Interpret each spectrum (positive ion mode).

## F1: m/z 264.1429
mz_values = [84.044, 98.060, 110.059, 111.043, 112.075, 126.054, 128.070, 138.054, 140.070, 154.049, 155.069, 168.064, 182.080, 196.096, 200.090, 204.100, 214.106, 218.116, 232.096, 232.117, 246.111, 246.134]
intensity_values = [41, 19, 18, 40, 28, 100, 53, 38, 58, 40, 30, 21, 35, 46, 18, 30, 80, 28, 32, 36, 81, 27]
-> Ion formula probably C11H22NO6+. (p = 0.56). Observed at 130 s.
Annotated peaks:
84.044 C4H6NO+
98.060 C5H8NO+
110.059 C6H8NO+
111.043 C6H7O2+
112.075 C6H10NO+
126.054 C6H8NO2+
128.070 C6H10NO2+
138.054 C7H8NO2+
140.070 C7H10NO2+
155.069 C8H11O3+
168.064 C8H10NO3+ loss of C3H12O3
182.080 C9H12NO3+ loss of C2H10O3
196.096 C10H14NO3+ loss of CH8O3
200.090 C9H14NO4+ loss of C2H8O2
214.106 C10H16NO4+ loss of CH6O2
232.117 C10H18NO5+ loss of CH4O

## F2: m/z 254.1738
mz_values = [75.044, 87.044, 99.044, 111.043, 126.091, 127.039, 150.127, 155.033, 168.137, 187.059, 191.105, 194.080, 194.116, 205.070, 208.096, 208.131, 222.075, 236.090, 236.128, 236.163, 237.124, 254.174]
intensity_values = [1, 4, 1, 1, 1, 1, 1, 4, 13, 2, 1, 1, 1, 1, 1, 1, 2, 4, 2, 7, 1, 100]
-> Ion formula probably C14H24NO3+. (p = 0.89). Observed at 131 s.
Annotated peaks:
75.044 C3H7O2+
87.044 C4H7O2+
99.044 C5H7O2+
111.043 C6H7O2+
126.091 C7H12NO+
127.039 C6H7O3+
150.127 C10H16N+
168.137 C10H18NO+ loss of C4H6O2
191.105 C12H15O2+ loss of C2H9NO
194.116 C11H16NO2+ loss of C3H8O
208.131 C12H18NO2+ loss of C2H6O
236.163 C14H22NO2+ loss of H2O
254.174 precursor

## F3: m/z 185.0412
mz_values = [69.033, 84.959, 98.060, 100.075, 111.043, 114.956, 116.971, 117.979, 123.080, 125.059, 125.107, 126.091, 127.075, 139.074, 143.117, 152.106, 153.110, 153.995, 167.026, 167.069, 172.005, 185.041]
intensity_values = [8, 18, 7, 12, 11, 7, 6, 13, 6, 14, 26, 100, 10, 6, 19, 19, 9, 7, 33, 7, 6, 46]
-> Ion formula probably C6H10NaO5+. Some main peaks are unassigned, so the spectrum may be mixed. Observed at 131 s.

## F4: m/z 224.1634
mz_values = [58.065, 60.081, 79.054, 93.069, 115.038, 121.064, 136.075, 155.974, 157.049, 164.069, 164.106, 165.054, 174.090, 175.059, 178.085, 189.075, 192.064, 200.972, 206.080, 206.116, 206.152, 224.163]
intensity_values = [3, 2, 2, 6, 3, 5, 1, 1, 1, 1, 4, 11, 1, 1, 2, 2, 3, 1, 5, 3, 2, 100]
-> Ion formula C13H22NO2+; adduct and structure open. Another ion of the same compound would help confirm this. Observed at 131 s.

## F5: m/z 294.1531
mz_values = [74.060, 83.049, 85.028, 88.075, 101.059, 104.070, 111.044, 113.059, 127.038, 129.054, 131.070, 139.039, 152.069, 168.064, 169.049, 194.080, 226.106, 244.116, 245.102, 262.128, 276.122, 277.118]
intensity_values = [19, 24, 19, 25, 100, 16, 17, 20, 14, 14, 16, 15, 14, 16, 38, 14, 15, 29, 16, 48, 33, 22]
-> Ion formula probably C12H24NO7+. (p = 0.76). Observed at 131 s.
Annotated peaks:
74.060 C3H8NO+
83.049 C5H7O+
85.028 C4H5O2+
88.075 C4H10NO+
101.059 C5H9O2+
104.070 C4H10NO2+
111.044 C6H7O2+
113.059 C6H9O2+
127.038 C6H7O3+
129.054 C6H9O3+
131.070 C6H11O3+
139.039 C7H7O3+
152.069 C8H10NO2+
194.080 C10H12NO3+
226.106 C11H16NO4+ loss of CH8O3
244.116 C11H18NO5+ loss of CH6O2

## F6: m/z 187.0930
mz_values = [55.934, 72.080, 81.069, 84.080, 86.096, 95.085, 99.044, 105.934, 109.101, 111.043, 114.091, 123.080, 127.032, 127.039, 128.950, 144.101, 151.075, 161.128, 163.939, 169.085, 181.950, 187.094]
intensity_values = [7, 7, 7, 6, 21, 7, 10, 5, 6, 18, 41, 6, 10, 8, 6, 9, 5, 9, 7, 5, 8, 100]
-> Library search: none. No confident formula. Fragments with one fitting formula: 114.091 C6H12NO+, 111.043 C6H7O2+, 84.080 C5H10N+. Observed at 132 s.

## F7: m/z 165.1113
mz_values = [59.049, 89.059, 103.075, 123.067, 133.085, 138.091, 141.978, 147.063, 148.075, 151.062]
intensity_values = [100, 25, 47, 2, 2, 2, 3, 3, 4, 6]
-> [M+H]+ of C7H16O4, probably Triethylene glycol monomethyl ether, COCCOCCOCCO. Likely class: Organooxygen compounds. (p = 0.74). Observed at 132 s.
Annotated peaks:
59.049 C3H7O+
89.059 C4H9O2+ loss of C3H8O2
103.075 C5H11O2+ from *CCOCCOC
Chance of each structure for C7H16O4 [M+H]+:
Triethylene glycol monomethyl ether, COCCOCCOCCO (0.74)
something else (0.26)

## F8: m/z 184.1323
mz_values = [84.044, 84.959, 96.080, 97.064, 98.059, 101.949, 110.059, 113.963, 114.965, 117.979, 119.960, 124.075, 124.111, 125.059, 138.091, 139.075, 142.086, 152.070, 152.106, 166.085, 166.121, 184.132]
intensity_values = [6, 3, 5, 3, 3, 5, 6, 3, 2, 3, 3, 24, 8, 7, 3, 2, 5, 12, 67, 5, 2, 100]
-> Likely formula C10H17NO2 ([M+H]+, ion C10H18NO2+). (p = 0.84). Observed at 133 s.
Annotated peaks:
84.044 C4H6NO+
96.080 C6H10N+ loss of C4H8O2
97.064 C6H9O+ loss of C4H9NO
110.059 C6H8NO+ loss of C4H10O
124.075 C7H10NO+ loss of C3H8O
124.111 C8H14N+ loss of C2H4O2
125.059 C7H9O2+ loss of C3H9N
138.091 C8H12NO+ loss of C2H6O
142.086 C7H12NO2+ loss of C3H6
152.106 C9H14NO+ loss of CH4O
184.132 precursor

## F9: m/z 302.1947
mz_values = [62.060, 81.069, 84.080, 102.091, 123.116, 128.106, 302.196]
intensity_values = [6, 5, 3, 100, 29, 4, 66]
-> Tentatively CC1(C)CC(OC(=O)CCC(=O)O)CC(C)(C)N1CCO (C15H27NO5, [M+H]+). (p = 0.66). Observed at 134 s.
Annotated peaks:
62.060 C2H8NO+
81.069 C6H9+
102.091 C5H12NO+
123.116 C9H15+
302.196 precursor
Chance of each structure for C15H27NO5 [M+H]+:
CC1(C)CC(OC(=O)CCC(=O)O)CC(C)(C)N1CCO (0.66)
CC1(C)CC(O)CC(C)(C)N1CCOC(=O)CCC(=O)O (0.05)
CCON1C(C)(C)CC(OC(=O)CCC(=O)O)CC1(C)C (0.04)
CC(O)N1C(C)(C)CC(OC(=O)CCC(=O)O)CC1(C)C (0.03)
something else (0.22)

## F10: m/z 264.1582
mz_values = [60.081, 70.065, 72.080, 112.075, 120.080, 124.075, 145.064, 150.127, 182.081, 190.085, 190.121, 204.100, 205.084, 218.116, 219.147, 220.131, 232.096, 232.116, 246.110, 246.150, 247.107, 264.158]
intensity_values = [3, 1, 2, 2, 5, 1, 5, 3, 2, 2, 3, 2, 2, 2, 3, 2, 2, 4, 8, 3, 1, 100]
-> Ion formula probably C15H22NO3+. (p = 0.82). Observed at 135 s.
Annotated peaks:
60.081 C3H10N+
70.065 C4H8N+
72.080 C4H10N+
112.075 C6H10NO+
120.080 C8H10N+
124.075 C7H10NO+
145.064 C10H9O+
150.127 C10H16N+
182.081 C9H12NO3+ loss of C6H10
190.085 C11H12NO2+ loss of C4H10O
190.121 C12H16NO+ loss of C3H6O2
204.100 C12H14NO2+ loss of C3H8O
205.084 C12H13O3+ loss of C3H9N
218.116 C13H16NO2+ loss of C2H6O
264.158 precursor

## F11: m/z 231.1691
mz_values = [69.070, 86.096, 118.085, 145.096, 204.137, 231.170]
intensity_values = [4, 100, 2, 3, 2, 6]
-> Tentatively H-Ile-Val-OH, CCC(C)C(N)C(=O)NC(C(=O)O)C(C)C or a related isomer (C11H22N2O3, [M+H]+). Likely class: Carboxylic acids and derivatives. (p = 0.57). Observed at 136 s.
Annotated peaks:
86.096 C5H12N+
231.170 precursor
Chance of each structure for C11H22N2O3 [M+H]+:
H-Ile-Val-OH, CCC(C)C(N)C(=O)NC(C(=O)O)C(C)C (0.41)
Leucylvaline, CC(C)CC(N)C(=O)NC(C(=O)O)C(C)C (0.06)
something else (0.53)

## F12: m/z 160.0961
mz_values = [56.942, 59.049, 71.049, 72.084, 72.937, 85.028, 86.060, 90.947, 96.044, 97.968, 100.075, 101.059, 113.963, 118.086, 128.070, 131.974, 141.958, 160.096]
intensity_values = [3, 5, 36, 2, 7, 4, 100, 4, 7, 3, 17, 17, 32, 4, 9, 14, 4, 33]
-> Likely formula C7H13NO3 ([M+H]+, ion C7H14NO3+). (p = 0.86). Observed at 137 s.
Annotated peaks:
59.049 C3H7O+
71.049 C4H7O+ loss of C3H7NO2
86.060 C4H8NO+ loss of C3H6O2
96.044 C5H6NO+ loss of C2H8O2
100.075 C5H10NO+ loss of C2H4O2
101.059 C5H9O2+ loss of C2H5NO
118.086 C5H12NO2+ loss of C2H2O
128.070 C6H10NO2+ loss of CH4O
160.096 precursor

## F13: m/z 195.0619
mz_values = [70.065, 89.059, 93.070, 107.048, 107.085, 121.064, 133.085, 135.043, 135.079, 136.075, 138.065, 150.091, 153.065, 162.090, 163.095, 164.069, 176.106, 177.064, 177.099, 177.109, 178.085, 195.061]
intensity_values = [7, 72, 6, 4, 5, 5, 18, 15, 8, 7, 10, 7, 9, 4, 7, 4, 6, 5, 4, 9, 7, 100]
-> Likely formula C8H12O4 ([M+Na]+, ion C8H12NaO4+). A better scan would help confirm this. (p = 0.75). Observed at 138 s.
Annotated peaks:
89.059 C4H9O2+
93.070 C7H9+
107.048 C7H7O+ loss of CH5NaO3
121.064 C8H9O+ loss of H3NaO3
135.043 C8H7O2+ loss of H5NaO2
195.061 precursor

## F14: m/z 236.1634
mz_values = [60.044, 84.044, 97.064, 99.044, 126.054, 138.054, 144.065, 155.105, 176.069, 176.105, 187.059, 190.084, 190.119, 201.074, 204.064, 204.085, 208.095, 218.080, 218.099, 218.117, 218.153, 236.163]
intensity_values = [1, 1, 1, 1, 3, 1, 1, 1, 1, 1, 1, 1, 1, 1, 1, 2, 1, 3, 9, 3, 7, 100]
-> Ion formula probably C14H22NO2+. Observed at 138 s.

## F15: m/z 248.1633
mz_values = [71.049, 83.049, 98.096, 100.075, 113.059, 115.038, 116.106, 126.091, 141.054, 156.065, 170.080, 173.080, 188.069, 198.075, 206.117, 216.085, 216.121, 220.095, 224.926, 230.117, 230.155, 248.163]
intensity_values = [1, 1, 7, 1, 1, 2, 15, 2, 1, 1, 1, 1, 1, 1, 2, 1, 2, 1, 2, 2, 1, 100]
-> Likely formula C15H21NO2 ([M+H]+, ion C15H22NO2+). (p = 0.77). Observed at 140 s.
Annotated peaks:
71.049 C4H7O+
83.049 C5H7O+
98.096 C6H12N+
100.075 C5H10NO+
113.059 C6H9O2+
116.106 C6H14NO+
126.091 C7H12NO+
206.117 C12H16NO2+ loss of C3H6
248.163 precursor
Chance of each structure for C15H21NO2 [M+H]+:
Indenolol, CC(C)NCC(O)COc1cccc2c1C=CC2 (0.12)
something else (0.88)

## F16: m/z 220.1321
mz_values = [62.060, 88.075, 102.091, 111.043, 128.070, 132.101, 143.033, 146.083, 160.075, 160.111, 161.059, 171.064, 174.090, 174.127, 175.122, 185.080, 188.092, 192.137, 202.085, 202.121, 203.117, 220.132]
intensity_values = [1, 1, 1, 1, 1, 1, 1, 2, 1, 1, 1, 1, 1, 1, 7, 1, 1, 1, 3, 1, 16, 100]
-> Ion formula probably C13H18NO2+. A better scan would help confirm this. Observed at 141 s.

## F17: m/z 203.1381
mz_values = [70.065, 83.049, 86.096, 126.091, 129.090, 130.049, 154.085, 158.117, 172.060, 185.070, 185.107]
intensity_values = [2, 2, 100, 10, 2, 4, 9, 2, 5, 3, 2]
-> Likely formula C9H18N2O3 ([M+H]+, ion C9H19N2O3+). (p = 0.84). Observed at 141 s.
Annotated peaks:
86.096 C5H12N+
126.091 C7H12NO+ loss of C2H7NO2
130.049 C5H8NO3+ loss of C4H11N
154.085 C8H12NO2+ loss of CH7NO

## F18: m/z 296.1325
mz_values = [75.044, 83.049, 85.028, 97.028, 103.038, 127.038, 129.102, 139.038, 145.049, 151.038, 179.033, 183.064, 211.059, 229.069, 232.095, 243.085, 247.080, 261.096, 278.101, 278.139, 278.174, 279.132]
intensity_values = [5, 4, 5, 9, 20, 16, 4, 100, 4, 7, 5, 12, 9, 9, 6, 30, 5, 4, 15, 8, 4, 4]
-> Ion formula probably C11H22NO8+. (p = 0.56). Observed at 142 s.
Annotated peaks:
75.044 C3H7O2+
83.049 C5H7O+
85.028 C4H5O2+
97.028 C5H5O2+
103.038 C4H7O3+
127.038 C6H7O3+
139.038 C7H7O3+
145.049 C6H9O4+
151.038 C8H7O3+
179.033 C9H7O4+
183.064 C9H11O4+
211.059 C10H11O5+ loss of CH11NO3
229.069 C10H13O6+ loss of CH9NO2
243.085 C11H15O6+ loss of 2 H2O + NH3
247.080 C10H15O7+ loss of CH7NO
261.096 C11H17O7+ loss of H2O + NH3

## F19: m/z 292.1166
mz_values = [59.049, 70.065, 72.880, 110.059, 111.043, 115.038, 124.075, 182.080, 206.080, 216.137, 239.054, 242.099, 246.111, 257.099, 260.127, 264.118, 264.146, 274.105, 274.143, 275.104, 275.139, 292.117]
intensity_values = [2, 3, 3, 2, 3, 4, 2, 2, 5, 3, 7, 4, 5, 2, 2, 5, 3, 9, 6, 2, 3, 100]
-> Ion formula probably C15H18NO5+. Observed at 142 s.

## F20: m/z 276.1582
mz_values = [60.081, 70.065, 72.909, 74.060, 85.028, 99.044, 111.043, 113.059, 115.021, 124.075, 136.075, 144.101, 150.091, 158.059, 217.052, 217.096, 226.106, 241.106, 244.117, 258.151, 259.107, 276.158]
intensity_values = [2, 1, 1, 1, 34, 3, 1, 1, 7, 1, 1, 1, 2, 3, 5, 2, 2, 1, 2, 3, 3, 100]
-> Ion formula probably C16H22NO3+. (p = 0.81). Observed at 142 s.
Annotated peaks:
60.081 C3H10N+
85.028 C4H5O2+
99.044 C5H7O2+
150.091 C9H12NO+
158.059 C10H8NO+
276.158 precursor

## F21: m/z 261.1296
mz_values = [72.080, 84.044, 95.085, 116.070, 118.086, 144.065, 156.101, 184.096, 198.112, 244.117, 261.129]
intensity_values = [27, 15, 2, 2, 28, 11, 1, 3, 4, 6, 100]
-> Ion formula C10H22NaO6+; adduct and structure open. Another ion of the same compound would help confirm this. Observed at 143 s.

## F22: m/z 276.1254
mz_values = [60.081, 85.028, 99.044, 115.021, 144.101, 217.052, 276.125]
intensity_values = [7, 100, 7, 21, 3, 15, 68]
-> Ion formula probably C12H22NO4S+. (p = 0.88). Observed at 144 s.
Annotated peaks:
60.081 C3H10N+
85.028 C4H5O2+
99.044 C5H7O2+
115.021 C5H7OS+
217.052 C9H13O4S+ loss of C3H9N
276.125 precursor

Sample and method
Source given for the study: environmental samples
Method: laboratory 30
Extract: PPL solid-phase extraction
Material: algae extract 15% in marine DOM
Study: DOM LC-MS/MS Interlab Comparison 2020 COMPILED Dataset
